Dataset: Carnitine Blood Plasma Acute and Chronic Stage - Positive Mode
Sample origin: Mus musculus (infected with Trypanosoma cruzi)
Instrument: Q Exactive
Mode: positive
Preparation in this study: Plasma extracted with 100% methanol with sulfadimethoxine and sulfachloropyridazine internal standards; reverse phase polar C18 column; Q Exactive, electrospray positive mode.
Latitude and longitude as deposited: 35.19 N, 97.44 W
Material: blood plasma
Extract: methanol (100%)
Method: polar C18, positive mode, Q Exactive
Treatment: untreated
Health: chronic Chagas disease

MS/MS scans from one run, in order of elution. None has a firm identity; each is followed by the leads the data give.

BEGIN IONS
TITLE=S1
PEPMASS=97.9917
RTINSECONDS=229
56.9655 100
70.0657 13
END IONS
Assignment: Likely inorganic or metal-containing ion. This scan alone may not settle the call.

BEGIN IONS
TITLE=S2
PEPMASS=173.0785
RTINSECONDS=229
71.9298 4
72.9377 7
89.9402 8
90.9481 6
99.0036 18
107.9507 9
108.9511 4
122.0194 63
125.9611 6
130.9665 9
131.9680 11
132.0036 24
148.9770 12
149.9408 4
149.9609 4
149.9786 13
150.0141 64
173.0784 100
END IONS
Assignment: Ion formula C6H14NaO4+; adduct and structure open. Another ion of the same compound would help confirm this. Much of the strong signal is not assigned to this ion.

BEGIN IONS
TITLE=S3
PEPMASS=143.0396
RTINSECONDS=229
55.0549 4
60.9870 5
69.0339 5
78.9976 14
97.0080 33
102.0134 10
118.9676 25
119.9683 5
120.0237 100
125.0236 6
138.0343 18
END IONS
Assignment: By mass alone: 69.0339 C4H5O+. No formula scored well. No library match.

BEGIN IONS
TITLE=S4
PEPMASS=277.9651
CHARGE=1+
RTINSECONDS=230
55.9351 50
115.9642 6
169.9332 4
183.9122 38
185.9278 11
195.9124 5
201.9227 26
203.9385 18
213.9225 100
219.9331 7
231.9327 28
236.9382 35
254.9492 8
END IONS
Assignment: Likely inorganic or metal-containing ion.

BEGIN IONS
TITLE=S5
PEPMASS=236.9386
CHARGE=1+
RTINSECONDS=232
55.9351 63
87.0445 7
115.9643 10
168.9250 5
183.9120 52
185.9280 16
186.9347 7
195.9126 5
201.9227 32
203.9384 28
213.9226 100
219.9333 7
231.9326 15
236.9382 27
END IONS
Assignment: Likely inorganic or metal-containing ion.

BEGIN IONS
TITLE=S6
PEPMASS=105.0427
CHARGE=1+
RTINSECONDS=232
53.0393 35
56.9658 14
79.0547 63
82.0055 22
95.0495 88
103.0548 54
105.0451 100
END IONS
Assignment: Best ion formula, uncertain: C4H6N2Na+. Another ion of the same compound would help confirm this.

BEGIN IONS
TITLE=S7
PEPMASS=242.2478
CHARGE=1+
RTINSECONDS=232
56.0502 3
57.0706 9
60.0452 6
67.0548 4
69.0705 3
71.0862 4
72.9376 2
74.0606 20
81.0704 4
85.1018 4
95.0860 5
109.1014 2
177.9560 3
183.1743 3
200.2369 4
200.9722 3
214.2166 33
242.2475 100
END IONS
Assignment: Mass differences fit C2H4 to 214.2166, C2H2O to 200.2369, C3H9N to 183.1743. Fragment formulas: 214.2166 C13H28NO+, 95.0860 C7H11+, 81.0704 C6H9+, 74.0606 C3H8NO+, 60.0452 C2H6NO+, 57.0706 C4H9+. C15H32NO+; most likely C15H31NO as [M+H]+. No structure assigned.

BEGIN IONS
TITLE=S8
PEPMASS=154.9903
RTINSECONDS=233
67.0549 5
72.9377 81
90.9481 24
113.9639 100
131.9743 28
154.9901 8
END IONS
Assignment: Likely inorganic or metal-containing ion.
